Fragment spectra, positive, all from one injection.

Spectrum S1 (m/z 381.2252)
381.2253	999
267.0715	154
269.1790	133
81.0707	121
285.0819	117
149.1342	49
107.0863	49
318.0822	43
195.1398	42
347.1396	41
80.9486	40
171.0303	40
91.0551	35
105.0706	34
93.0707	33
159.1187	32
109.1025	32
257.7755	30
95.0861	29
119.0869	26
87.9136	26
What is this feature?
Ion formula probably C19H34NaO6+. Another ion of the same compound would help confirm this. Elutes at 3.5 min.

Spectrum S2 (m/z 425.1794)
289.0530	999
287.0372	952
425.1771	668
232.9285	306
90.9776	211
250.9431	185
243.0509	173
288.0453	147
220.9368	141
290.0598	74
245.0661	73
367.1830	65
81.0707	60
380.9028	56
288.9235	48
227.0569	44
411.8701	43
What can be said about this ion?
C19H30NaO9+; most likely C19H30O9 as [M+Na]+. No structure assigned. This scan alone may not settle the call. (p = 0.89). Elutes at 3.6 min.
Chance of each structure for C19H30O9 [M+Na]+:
  C=CC(C)(CCC=C(C)C)OC1OC(COC(=O)CC(=O)O)C(O)C(O)C1O: 0.40
  CC(C)=CCCC(C)=CCOC1OC(COC(=O)CC(=O)O)C(O)C(O)C1O: 0.14
  none of these: 0.46
Peaks:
  81.0707 = C6H9+
  243.0509 = C10H11O7+
  245.0661 = C10H13O7+
  287.0372 = C9H12NaO9+
  289.0530 = C9H14NaO9+
  425.1771 = C19H30NaO9+ (precursor)

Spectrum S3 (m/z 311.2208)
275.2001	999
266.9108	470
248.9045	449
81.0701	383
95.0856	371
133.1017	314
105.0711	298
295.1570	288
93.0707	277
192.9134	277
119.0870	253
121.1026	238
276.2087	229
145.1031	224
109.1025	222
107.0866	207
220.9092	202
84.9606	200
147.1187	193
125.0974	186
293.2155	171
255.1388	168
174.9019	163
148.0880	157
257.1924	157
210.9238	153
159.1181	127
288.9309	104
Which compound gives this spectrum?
Composition C18H31O4+; not identified further. This scan alone may not settle the call. Elutes at 3.6 min.

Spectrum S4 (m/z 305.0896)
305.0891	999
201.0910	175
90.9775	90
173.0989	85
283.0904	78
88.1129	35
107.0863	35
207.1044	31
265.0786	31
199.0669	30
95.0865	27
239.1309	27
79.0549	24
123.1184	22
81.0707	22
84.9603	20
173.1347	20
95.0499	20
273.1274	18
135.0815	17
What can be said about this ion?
Ion formula probably C16H14N2NaO3+. This scan alone may not settle the call. Elutes at 3.6 min.

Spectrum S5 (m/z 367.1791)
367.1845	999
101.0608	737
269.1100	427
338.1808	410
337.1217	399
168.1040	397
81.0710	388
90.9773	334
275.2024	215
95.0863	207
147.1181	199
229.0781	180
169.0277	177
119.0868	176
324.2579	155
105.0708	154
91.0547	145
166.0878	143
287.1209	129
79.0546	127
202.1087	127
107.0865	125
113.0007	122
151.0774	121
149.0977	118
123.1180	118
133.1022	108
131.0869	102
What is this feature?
Small ions: 95.0863 C7H11+, 91.0547 C7H7+, 79.0546 C6H7+. Often a marker: 91.0547 (benzyl or tropylium); isomers are possible. Elutes at 3.6 min.

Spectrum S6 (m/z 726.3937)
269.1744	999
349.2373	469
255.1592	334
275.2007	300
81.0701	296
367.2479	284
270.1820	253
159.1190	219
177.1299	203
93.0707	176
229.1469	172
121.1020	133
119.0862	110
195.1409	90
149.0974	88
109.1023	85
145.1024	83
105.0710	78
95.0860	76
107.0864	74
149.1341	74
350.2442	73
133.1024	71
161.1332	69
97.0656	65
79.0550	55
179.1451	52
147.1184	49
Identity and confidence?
Ion formula probably C33H60NO16+. (p = 0.59). Elutes at 3.6 min.
Peaks:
  79.0550 = C6H7+
  81.0701 = C6H9+
  93.0707 = C7H9+
  95.0860 = C7H11+
  97.0656 = C6H9O+
  107.0864 = C8H11+
  119.0862 = C9H11+
  121.1020 = C9H13+
  161.1332 = C12H17+
  229.1469 = C15H19NO+•
  255.1592 = C14H23O4+
  269.1744 = C15H25O4+
  275.2007 = C18H27O2+
  349.2373 = C21H33O4+
  367.2479 = C21H35O5+

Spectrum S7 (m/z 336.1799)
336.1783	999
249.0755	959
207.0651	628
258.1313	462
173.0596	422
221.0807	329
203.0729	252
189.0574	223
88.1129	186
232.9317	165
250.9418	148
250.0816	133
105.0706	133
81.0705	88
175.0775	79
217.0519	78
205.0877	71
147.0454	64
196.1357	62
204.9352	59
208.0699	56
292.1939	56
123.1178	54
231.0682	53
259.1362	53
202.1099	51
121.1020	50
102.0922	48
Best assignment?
Small ions: 105.0706 C8H9+, 81.0705 C6H9+. Elutes at 3.6 min.

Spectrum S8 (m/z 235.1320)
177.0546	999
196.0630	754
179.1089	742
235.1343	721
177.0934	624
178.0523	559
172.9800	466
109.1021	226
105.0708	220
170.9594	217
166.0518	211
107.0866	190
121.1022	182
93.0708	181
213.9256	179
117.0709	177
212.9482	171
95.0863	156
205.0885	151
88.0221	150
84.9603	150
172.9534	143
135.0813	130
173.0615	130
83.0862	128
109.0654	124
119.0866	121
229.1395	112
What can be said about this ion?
Ion formula probably C14H19O3+. May be an in-source fragment. Elutes at 3.6 min.

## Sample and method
Species: Zea mays with Bacillus subtilis
Mass spectrometer: Q-Exactive
Preparation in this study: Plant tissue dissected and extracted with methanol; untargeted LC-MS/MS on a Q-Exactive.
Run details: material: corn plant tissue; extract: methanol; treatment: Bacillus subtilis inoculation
Title: Corn-Bacillus Interaction V
